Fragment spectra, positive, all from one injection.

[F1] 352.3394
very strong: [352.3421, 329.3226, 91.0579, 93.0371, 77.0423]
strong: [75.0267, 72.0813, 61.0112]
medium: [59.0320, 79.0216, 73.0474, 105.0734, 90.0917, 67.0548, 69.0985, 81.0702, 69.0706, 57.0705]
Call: Low-mass fragments fit 90.0917 C4H12NO+, 81.0702 C6H9+, 72.0813 C4H10N+, 69.0706 C5H9+, 67.0548 C5H7+, 57.0705 C4H9+. tR 0.1 min.

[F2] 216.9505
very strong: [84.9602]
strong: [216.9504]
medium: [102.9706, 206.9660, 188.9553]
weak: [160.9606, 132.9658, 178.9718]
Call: Likely inorganic or metal-containing ion. tR 0.7 min.

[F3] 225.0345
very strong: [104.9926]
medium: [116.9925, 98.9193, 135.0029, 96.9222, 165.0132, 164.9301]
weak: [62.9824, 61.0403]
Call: Tentative formulas, best first: C7H14O4PS+ 0.14. tR 0.8 min.

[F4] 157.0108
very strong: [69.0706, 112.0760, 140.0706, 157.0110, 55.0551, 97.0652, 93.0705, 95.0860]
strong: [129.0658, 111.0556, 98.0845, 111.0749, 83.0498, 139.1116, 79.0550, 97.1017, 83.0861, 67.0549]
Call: No annotation. tR 1.1 min.

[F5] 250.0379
very strong: [186.0218 [C7H8NO3S+ loss of CH2O2 + H2O]]
strong: [204.0325 [C7H10NO4S+ loss of CH2O2], 250.0376 [C8H12NO6S+ (precursor)], 140.0164 [C6H6NOS+]]
medium: [112.0219 [C5H6NS+], 158.0266, 100.0396 [C4H6NO2+], 128.0344 [C5H6NO3+], 58.9958 [C2H3S+], 232.0273 [C8H10NO5S+ loss of H2O], 84.0449 [C4H6NO+], 116.0707 [C5H10NO2+], 114.0664, 85.0288 [C4H5O2+]]
weak: [117.0741, 86.9904 [C3H3OS+], 146.0446, 82.0293]
Call: C8H12NO6S+; most likely C8H11NO6S as [M+H]+. No structure assigned. Likely class: Carboxylic acids and derivatives. tR 1.3 min.
Chance of each structure for C8H11NO6S [M+H]+: 2-(2-carboxyethyl)-1,3-thiazolidine-2,4-dicarboxylic acid, O=C(O)CCC1(C(=O)O)NC(C(=O)O)CS1: 37% | other: 63%

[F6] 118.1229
very strong: [72.0815 [C4H10N+ loss of C2H6O]]
medium: [55.0550 [C4H7+ loss of C2H9NO]]
weak: [58.0660]
Call: [M+H]+ of C6H15NO, probably N,N-Diethylethanolamine, CCN(CC)CCO. Likely class: Organonitrogen compounds. This scan alone may not settle the call. tR 1.4 min.
Chance of each structure for C6H15NO [M+H]+: N,N-Diethylethanolamine, CCN(CC)CCO: 74% | other: 26%

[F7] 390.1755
very strong: [182.0811 [C9H12NO3+], 136.0756 [C8H10NO+]]
strong: [165.0544 [C9H9O3+], 123.0441 [C7H7O2+]]
medium: [119.0494 [C8H7O+], 147.0439 [C9H7O2+], 91.0549 [C7H7+]]
weak: [95.0495 [C6H7O+]]
Call: Tentative composition C17H28NO9+. tR 1.5 min.

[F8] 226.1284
very strong: [85.0289 [C4H5O2+], 145.0495 [C6H9O4+ loss of C2H11NO2]]
strong: [127.0391 [C6H7O3+ loss of C2H13NO3]]
medium: [97.0288 [C5H5O2+], 163.0600 [C6H11O5+ loss of C2H9NO], 69.0342 [C4H5O+], 112.0508, 91.0394 [C3H7O3+], 61.0292 [C2H5O2+], 109.0287 [C6H5O2+]]
weak: [184.9688, 81.0339 [C5H5O+], 99.0444 [C5H7O2+], 73.0290, 57.0343, 107.0497, 55.0186]
Call: [M+NH4]+ of C8H16O6; a weak lead is Eleutheroside C, CCOC1OC(CO)C(O)C(O)C1O or something close to it. Likely class: Organooxygen compounds. tR 1.5 min.
Chance of each structure for C8H16O6 [M+NH4]+: Eleutheroside C, CCOC1OC(CO)C(O)C(O)C1O: 63% | 5-ethoxy-2-(hydroxymethyl)oxane-3,4,5-triol, CCOC1(O)COC(CO)C(O)C1O: 5% | other: 32%

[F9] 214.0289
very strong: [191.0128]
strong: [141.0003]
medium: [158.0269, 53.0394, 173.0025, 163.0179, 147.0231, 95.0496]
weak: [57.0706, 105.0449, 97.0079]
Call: Tentative composition C7H8N3O3S+. The call may need more than this one scan. Some main peaks are unassigned, so the spectrum may be mixed. tR 1.6 min.

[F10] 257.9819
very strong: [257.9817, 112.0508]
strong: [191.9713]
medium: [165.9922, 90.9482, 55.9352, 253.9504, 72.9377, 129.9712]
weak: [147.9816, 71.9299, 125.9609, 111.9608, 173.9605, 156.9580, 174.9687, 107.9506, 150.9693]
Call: Likely inorganic or metal-containing ion. tR 1.6 min.

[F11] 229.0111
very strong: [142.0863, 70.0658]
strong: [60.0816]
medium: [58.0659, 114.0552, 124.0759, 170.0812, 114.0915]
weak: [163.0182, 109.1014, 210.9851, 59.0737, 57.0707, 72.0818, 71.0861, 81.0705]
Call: Unassigned. tR 1.9 min.

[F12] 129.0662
very strong: [129.0657 [C5H9N2O2+ (precursor)]]
strong: [84.0449 [C4H6NO+ loss of CH3NO], 69.0342 [C4H5O+ loss of CH4N2O], 86.0605 [C4H8NO+ loss of HNCO]]
medium: [83.0609 [C4H7N2+ loss of CH2O2], 57.0343 [C3H5O+ loss of C2H4N2O], 97.0081, 58.0659 [C3H8N+ loss of C2HNO2], 55.0551 [C4H7+ loss of CH2N2O2], 84.0812, 72.0451 [C3H6NO+ loss of C2H3NO], 83.0500, 73.0766 [C3H9N2+ loss of C2O2], 111.0443, 83.0690, 68.9976 [C3HO2+ loss of C2H8N2]]
weak: [101.1073, 101.0601]
Call: [M+H]+ of C5H8N2O2, probably 5,6-dihydro thymine, CC1CNC(=O)NC1=O. tR 1.9 min.
Chance of each structure for C5H8N2O2 [M+H]+: 5,6-dihydro thymine, CC1CNC(=O)NC1=O: 82% | other: 18%

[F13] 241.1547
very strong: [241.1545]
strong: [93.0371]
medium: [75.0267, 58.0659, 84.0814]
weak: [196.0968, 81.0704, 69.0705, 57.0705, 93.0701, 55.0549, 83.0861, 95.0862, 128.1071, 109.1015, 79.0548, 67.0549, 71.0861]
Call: Tentative composition C12H21N2O3+. The call may need more than this one scan. tR 2.3 min.

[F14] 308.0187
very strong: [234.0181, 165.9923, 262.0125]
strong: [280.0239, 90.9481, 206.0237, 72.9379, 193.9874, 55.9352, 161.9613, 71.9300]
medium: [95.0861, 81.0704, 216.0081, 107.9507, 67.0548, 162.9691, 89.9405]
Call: Likely iron adduct ion: FeC10H15NO5Na+. tR 2.6 min.

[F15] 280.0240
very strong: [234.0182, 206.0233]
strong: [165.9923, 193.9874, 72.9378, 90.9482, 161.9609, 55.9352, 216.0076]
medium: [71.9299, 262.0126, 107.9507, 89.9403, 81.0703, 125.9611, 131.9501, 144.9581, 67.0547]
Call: Likely iron adduct ion: FeC9H15NO4Na+. tR 2.6 min.

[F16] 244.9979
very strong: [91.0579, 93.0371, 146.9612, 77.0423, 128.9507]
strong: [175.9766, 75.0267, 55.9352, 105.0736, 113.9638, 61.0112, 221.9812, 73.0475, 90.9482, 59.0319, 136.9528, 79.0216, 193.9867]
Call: Likely inorganic or metal-containing ion. tR 2.6 min.

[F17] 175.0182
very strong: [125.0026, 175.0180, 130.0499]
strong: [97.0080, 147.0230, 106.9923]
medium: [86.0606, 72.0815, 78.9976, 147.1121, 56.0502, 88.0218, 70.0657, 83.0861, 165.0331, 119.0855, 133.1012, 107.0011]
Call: Mass differences fit CO to 147.0230. Low-mass fragments fit 56.0502 C3H6N+. tR 2.6 min.

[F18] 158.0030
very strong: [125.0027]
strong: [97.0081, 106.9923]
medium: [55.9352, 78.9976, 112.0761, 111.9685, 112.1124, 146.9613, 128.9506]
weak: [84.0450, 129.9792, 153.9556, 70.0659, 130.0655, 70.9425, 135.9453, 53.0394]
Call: Unassigned. tR 3.0 min.

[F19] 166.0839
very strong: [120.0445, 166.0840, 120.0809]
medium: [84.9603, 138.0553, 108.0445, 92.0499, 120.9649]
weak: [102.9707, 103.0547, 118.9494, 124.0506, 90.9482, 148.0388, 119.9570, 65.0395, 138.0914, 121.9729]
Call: Composition C7H13NNaO2+; not identified further. Another ion of the same compound would help confirm this. Some main peaks are unassigned, so the spectrum may be mixed. tR 4.5 min.

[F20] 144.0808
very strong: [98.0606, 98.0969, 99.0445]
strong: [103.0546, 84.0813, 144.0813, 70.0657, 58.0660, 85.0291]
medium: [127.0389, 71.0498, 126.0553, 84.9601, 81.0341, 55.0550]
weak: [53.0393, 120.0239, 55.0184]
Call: Tentative composition C10H10N+. Another ion of the same compound would help confirm this. tR 4.6 min.

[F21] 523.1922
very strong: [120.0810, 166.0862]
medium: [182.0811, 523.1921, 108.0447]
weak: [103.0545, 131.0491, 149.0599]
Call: Low-mass fragments fit 120.0810 C8H10N+, 108.0447 C6H6NO+. Often a marker: 120.0810 (phenylalanine immonium); isomers are possible. tR 4.8 min.

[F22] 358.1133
very strong: [182.0812 [C9H12NO3+], 108.0447 [C6H6NO+]]
strong: [358.1123 [C15H20NO9+ (precursor)]]
medium: [140.0706 [C7H10NO2+]]
weak: [181.0712, 141.0181, 85.0290, 73.0292, 150.0551]
Call: [M+H]+ of C15H19NO9; a weak lead is COc1cc(NC(C)=O)ccc1OC1OC(C(=O)O)C(O)C(O)C1O or something close to it. Likely class: Organooxygen compounds. tR 4.8 min.
Chance of each structure for C15H19NO9 [M+H]+: COc1cc(NC(C)=O)ccc1OC1OC(C(=O)O)C(O)C(O)C1O: 67% | COc1ccc(NC(C)=O)cc1OC1OC(C(=O)O)C(O)C(O)C1O (in silico): 3% | other: 30%

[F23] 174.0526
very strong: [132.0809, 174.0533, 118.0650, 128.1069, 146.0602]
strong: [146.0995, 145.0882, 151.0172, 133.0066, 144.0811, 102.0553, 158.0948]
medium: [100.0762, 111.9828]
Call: Tentative composition C8H9NNaO2+. Another ion of the same compound would help confirm this. tR 4.9 min.

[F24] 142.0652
very strong: [142.0652 [C10H8N+ (precursor)], 115.0545 [C9H7+ loss of HCN]]
medium: [120.0239, 72.9378, 69.0342, 96.0814, 113.9639, 97.0082]
weak: [70.0658, 118.9679, 114.0918, 97.0290, 56.9431, 125.0241, 116.0496 [C8H6N+ loss of C2H2], 124.0509, 60.0451, 139.9812]
Call: Tentative composition C10H8N+. May be an in-source fragment. tR 4.9 min.

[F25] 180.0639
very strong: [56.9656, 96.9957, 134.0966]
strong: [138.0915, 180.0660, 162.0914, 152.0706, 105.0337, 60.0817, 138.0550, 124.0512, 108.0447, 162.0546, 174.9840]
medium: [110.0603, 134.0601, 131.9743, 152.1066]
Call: Mass differences fit H2O to 162.0546, CO to 152.0706, C2H2O to 138.0550, CH2O2 to 134.0601. Low-mass fragments fit 138.0550 C7H8NO2+, 134.0601 C8H8NO+, 124.0512 C5H6N3O+, 110.0603 C6H8NO+, 108.0447 C6H6NO+. tR 5.1 min.

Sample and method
Organism: Homo sapiens
Study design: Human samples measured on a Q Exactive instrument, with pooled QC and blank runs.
Sample metadata: method: Q Exactive
Data set: data grenoble-08-06-2020-blabla
Keywords: chu
